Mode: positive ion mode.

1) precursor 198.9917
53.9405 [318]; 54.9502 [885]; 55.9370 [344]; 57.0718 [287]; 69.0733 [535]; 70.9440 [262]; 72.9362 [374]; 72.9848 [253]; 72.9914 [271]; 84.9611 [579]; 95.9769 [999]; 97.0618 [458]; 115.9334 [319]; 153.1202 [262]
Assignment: By mass alone: 72.9914 C2HO3+. Elutes at 40.7 min.

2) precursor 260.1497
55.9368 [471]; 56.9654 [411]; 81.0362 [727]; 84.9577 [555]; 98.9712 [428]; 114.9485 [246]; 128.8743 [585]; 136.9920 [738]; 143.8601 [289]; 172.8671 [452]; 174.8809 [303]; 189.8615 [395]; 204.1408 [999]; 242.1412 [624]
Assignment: Neutral losses: H2O to 242.1412. Elutes at 40.8 min.

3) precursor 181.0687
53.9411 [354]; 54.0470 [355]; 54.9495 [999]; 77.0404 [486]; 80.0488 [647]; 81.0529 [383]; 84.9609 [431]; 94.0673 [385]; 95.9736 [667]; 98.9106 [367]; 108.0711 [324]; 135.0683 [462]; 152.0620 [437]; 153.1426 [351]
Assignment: Not annotated. Elutes at 41.0 min.

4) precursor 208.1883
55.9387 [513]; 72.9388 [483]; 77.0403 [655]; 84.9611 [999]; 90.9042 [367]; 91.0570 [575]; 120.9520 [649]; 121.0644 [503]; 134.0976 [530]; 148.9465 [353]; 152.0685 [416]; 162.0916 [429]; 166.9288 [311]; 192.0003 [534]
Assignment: Not annotated. Elutes at 41.1 min.

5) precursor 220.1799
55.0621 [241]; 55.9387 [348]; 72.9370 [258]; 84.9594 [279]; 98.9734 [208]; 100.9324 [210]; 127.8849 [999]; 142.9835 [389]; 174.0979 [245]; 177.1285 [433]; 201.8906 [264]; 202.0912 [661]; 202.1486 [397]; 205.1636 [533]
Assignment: Unassigned. Elutes at 41.2 min.

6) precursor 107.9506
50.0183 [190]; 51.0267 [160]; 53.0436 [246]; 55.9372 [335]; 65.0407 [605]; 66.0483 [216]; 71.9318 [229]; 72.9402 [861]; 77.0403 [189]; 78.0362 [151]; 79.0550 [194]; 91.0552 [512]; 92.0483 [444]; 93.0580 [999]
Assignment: No annotation. Elutes at 41.2 min.

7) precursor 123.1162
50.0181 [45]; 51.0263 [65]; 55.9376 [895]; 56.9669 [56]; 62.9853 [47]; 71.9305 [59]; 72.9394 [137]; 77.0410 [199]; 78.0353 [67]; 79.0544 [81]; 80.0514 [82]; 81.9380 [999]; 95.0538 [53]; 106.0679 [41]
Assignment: Best ion formula, uncertain: C9H15+. This spectrum alone may not be enough to confirm it. Much of the strong signal is not assigned to this ion. Elutes at 41.4 min.

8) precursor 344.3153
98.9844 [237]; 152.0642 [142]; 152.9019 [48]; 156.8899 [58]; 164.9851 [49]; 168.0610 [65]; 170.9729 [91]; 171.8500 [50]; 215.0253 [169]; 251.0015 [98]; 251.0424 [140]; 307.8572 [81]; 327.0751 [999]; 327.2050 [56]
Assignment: Best ion formula, uncertain: C20H42NO3+. Much of the strong signal is not assigned to this ion. Elutes at 41.7 min.

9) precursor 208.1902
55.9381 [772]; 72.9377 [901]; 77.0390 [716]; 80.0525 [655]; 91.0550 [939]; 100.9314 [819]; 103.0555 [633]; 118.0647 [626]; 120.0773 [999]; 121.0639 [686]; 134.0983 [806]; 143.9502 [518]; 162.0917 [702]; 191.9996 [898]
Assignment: No annotation. Elutes at 41.7 min.

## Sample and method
Source given for the study: vinegar
Mass spectrometer: Agilent 5977B,  TripleTOF5600
Run details: material: commercial vinegar
Dataset: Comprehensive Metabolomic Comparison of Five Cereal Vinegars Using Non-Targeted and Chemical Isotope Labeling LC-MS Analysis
